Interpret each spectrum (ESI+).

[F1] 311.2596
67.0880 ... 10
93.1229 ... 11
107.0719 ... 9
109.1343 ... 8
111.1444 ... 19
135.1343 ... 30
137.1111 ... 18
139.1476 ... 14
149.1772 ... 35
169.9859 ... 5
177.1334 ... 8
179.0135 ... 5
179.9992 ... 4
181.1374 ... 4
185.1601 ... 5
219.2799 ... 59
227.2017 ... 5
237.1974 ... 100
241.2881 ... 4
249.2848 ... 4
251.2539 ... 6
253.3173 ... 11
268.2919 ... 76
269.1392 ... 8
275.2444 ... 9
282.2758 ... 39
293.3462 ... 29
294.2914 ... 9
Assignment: Tentative composition C19H35O3+. This scan alone may not settle the call. Some main peaks are unassigned, so the spectrum may be mixed. It comes off at 841 s.

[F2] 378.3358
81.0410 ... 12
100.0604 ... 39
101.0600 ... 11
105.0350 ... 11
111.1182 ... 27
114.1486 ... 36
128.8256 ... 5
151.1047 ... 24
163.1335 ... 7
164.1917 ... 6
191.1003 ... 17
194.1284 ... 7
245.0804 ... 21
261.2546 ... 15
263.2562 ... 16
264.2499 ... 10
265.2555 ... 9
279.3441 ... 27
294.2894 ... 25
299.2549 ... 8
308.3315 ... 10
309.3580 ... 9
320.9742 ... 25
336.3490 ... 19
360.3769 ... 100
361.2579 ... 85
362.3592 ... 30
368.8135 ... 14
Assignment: Ion formula C22H45NNaO2+; adduct and structure open. Another ion of the same compound would help confirm this. Some main peaks are unassigned, so the spectrum may be mixed. It comes off at 844 s.

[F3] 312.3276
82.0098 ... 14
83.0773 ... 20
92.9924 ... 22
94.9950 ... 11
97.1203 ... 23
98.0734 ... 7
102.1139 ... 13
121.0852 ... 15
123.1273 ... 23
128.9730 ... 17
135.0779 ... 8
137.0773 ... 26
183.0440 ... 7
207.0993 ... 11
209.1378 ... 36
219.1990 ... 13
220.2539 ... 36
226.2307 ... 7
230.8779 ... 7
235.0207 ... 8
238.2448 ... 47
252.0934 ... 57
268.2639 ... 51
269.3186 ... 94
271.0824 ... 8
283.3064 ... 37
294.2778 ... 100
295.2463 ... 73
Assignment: Ion formula C20H42NO+; adduct and structure open. This scan alone may not settle the call. Some main peaks are unassigned, so the spectrum may be mixed. It comes off at 851 s.

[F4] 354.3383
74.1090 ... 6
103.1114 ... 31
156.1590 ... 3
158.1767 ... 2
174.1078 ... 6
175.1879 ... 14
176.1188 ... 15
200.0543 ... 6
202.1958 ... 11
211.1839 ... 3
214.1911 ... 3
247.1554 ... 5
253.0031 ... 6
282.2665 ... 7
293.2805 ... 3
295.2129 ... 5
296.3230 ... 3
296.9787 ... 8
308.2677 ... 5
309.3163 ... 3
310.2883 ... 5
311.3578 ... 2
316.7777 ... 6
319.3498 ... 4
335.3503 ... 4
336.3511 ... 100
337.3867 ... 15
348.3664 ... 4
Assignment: Ion formula C22H44NO2+; adduct and structure open. This scan alone may not settle the call. Some main peaks are unassigned, so the spectrum may be mixed. It comes off at 852 s.

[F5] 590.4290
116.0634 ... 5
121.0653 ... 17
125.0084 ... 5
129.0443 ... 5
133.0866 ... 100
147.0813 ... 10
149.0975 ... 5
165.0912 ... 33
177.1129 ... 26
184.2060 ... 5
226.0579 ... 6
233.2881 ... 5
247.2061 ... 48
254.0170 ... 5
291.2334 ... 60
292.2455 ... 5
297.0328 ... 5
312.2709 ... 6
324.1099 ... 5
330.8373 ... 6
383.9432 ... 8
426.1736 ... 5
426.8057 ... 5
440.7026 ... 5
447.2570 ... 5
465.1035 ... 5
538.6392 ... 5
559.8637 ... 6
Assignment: [M+NH4]+ of C31H56O9; a weak lead is CCCCCCCCCc1ccc(OCCOCCOCCOCCOCCOCCOCCOCCO)cc1 or something close to it. Confidence 0.52. It comes off at 854 s.
Assigned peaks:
121.0653 C8H9O+
125.0084 C2H5O6+
147.0813 C10H11O+
149.0975 C10H13O+
165.0912 C10H13O2+
184.2060 C12H26N+
247.2061 C17H27O+
291.2334 C19H31O2+
312.2709 C22H34N+
Candidates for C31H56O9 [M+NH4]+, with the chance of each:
CCCCCCCCCc1ccc(OCCOCCOCCOCCOCCOCCOCCOCCO)cc1 (0.33)
CCC(C)CCC(CC)c1ccc(OCCOCCOCCOCCOCCOCCOCCOCCO)cc1 (0.04)
CCCCCCC(C)(C)c1ccc(OCCOCCOCCOCCOCCOCCOCCOCCO)cc1 (0.04)
CCCCC(CCCC)c1ccc(OCCOCCOCCOCCOCCOCCOCCOCCO)cc1 (0.03)
something else (0.56)

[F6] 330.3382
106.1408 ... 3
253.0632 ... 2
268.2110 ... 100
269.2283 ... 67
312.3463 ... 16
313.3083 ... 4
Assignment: Tentative composition C20H44NO2+. This scan alone may not settle the call. Some main peaks are unassigned, so the spectrum may be mixed. It comes off at 855 s.

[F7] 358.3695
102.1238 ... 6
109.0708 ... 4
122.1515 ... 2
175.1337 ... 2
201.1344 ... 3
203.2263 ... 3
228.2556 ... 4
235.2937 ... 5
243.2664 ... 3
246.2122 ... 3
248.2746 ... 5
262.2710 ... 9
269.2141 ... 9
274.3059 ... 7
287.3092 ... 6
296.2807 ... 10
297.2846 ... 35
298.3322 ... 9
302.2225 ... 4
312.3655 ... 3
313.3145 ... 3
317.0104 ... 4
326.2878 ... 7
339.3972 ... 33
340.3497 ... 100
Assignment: Tentative composition C22H48NO2+. Some main peaks are unassigned, so the spectrum may be mixed. It comes off at 856 s.

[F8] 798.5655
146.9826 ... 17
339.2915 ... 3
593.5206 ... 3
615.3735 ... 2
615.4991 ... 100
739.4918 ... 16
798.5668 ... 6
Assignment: Ion C42H82NNaO9P+, likely [M+Na]+ of C42H82NO9P; structure open. Confidence 0.76. It comes off at 861 s.
Assigned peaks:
146.9826 C2H5NaO4P+
739.4918 C39H73NaO9P+ (C3H9N lost)
798.5668 precursor

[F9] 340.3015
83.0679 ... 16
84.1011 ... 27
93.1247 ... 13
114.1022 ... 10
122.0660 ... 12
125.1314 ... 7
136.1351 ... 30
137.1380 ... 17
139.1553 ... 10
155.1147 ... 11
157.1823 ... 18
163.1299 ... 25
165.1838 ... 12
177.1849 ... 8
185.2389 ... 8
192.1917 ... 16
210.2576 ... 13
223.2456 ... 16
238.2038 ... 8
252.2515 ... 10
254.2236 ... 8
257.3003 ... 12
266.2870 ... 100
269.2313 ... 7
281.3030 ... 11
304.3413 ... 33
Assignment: Tentative composition C24H38N+. This scan alone may not settle the call. Some main peaks are unassigned, so the spectrum may be mixed. It comes off at 864 s.

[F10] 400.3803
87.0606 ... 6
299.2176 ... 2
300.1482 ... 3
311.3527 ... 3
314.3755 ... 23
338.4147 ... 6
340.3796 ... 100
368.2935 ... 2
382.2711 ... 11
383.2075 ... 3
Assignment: Tentative composition C24H50NO3+. This scan alone may not settle the call. It comes off at 864 s.

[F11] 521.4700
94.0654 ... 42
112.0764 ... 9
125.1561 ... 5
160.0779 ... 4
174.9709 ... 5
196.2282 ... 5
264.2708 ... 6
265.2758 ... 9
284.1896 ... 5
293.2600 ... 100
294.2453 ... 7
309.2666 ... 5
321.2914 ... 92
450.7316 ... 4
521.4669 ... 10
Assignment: Ranked ion formulas (unconfirmed): C32H61N2O3+ (64% of fragment height). If right, neutral C32H60N2O3, [M+H]+. If C32H61N2O3+: peaks explained: 321.2914 C20H37N2O+, 293.2600 C18H33N2O+, 264.2708 C18H34N+, 112.0764 C6H10NO+, 94.0654 C6H8N+. It comes off at 874 s.

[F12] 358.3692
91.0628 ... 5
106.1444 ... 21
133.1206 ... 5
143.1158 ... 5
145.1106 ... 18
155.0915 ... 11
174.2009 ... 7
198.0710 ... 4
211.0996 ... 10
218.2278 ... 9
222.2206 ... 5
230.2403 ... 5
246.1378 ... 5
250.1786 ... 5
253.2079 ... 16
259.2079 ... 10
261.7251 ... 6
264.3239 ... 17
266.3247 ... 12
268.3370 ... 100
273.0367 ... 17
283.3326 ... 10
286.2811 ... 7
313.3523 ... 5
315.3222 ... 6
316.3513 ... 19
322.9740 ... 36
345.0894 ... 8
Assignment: Tentative composition C22H48NO2+. It comes off at 876 s.

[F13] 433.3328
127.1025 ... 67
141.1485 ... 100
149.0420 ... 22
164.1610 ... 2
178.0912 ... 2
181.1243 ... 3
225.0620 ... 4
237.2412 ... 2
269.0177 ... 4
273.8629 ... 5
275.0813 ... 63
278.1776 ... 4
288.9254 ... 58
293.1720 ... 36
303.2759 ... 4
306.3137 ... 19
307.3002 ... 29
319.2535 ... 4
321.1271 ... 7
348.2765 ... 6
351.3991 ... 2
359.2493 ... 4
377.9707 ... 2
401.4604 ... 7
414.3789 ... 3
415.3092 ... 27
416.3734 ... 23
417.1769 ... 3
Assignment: Tentative composition C27H45O4+. Some main peaks are unassigned, so the spectrum may be mixed. It comes off at 877 s.

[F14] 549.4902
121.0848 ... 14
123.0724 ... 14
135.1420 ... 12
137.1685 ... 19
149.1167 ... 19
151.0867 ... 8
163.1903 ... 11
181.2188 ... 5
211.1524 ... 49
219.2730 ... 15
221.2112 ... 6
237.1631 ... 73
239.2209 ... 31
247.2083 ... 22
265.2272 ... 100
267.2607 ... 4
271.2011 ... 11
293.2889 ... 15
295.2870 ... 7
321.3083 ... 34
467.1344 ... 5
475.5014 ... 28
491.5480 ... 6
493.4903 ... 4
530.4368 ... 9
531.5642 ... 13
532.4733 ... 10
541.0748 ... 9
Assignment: Tentative composition C35H65O4+. This scan alone may not settle the call. Some main peaks are unassigned, so the spectrum may be mixed. It comes off at 881 s.

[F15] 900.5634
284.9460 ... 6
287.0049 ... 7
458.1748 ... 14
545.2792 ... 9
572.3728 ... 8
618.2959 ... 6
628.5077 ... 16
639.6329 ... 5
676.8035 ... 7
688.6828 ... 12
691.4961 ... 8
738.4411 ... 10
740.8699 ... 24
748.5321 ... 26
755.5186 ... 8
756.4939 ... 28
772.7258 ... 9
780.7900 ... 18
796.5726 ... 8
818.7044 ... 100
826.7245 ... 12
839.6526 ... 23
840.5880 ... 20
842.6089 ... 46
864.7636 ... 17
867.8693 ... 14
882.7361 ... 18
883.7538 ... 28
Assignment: Tentative composition C47H83NO13P+. This scan alone may not settle the call. Some main peaks are unassigned, so the spectrum may be mixed. It comes off at 883 s.

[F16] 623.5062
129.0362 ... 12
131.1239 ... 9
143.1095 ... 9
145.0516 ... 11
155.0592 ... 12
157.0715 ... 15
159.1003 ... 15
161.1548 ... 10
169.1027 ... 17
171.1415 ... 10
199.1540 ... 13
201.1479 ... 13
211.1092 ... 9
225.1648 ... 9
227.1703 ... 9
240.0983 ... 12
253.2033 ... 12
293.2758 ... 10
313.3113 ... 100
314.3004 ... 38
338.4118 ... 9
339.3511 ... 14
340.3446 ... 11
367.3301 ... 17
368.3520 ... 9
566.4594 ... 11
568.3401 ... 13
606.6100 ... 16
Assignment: Ion formula C41H67O4+; adduct and structure open. This scan alone may not settle the call. Some main peaks are unassigned, so the spectrum may be mixed. It comes off at 884 s.

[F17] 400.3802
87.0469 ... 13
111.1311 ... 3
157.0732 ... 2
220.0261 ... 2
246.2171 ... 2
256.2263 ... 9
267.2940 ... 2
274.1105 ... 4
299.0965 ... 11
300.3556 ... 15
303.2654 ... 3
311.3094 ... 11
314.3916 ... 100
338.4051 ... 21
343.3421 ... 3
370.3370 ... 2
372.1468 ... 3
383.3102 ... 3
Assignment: Tentative composition C24H50NO3+. It comes off at 884 s.

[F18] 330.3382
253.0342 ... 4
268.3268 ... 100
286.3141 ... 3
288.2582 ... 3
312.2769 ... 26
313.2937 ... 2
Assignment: Tentative composition C20H44NO2+. Some main peaks are unassigned, so the spectrum may be mixed. It comes off at 886 s.

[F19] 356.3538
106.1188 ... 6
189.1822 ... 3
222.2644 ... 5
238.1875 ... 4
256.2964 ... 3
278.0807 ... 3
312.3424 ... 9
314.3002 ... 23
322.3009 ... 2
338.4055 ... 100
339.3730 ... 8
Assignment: Ion formula C22H46NO2+; adduct and structure open. Some main peaks are unassigned, so the spectrum may be mixed. It comes off at 888 s.

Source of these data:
Organism or sample type: Homo sapiens
Mass spectrometer: LTQ Orbitrap Velos
This injection: treatment: GFP plasmid; strain: HEK293T; material: cells; time: 48 h
Study: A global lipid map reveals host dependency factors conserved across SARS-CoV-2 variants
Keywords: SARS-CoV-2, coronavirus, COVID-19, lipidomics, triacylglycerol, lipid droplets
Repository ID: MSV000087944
